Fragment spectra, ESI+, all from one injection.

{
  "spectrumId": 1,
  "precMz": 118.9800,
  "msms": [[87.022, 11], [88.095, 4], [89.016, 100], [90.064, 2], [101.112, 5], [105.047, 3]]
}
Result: Likely inorganic or metal-containing ion. A better scan would help confirm this. tR 10.2 min.

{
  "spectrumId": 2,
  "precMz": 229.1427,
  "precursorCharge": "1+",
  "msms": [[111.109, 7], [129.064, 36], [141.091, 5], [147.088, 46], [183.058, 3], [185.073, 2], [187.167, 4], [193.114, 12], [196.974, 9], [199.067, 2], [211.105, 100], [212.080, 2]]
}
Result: Best ion formula, uncertain: C12H21O4+. A better scan would help confirm this. Some main peaks are unassigned, so the spectrum may be mixed. tR 10.2 min.

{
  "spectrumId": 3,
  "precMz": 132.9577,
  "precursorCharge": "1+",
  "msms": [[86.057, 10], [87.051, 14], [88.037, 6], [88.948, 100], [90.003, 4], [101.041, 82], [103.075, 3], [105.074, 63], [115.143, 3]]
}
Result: Likely inorganic or metal-containing ion. A better scan would help confirm this. tR 10.2 min.

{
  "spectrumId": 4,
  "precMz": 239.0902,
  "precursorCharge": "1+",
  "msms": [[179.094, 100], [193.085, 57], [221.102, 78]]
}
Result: Best ion formula, uncertain: C12H15O5+. A better scan would help confirm this. Some main peaks are unassigned, so the spectrum may be mixed. tR 10.2 min.

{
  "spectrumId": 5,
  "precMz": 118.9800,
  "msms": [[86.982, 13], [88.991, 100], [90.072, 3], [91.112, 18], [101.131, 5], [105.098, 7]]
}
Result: Likely inorganic or metal-containing ion. A better scan would help confirm this. tR 10.2 min.

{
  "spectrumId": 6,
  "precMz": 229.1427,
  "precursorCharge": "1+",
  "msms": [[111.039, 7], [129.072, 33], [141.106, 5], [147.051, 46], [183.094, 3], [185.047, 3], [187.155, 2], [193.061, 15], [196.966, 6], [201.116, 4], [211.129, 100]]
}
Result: Best ion formula, uncertain: C12H21O4+. A better scan would help confirm this. tR 10.2 min.

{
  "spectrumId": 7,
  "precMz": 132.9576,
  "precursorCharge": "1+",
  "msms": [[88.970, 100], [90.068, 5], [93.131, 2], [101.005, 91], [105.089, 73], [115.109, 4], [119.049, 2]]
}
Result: Likely inorganic or metal-containing ion. A better scan would help confirm this. tR 10.2 min.

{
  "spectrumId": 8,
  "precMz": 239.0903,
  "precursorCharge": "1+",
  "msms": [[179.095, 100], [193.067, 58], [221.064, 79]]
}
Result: Best ion formula, uncertain: C12H15O5+. A better scan would help confirm this. Some main peaks are unassigned, so the spectrum may be mixed. tR 10.2 min.

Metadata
Species: Homo sapiens
MS platform: LTQ Orbitrap Velos (Thermo Scientific)
This injection: material: maternal plasma
Project: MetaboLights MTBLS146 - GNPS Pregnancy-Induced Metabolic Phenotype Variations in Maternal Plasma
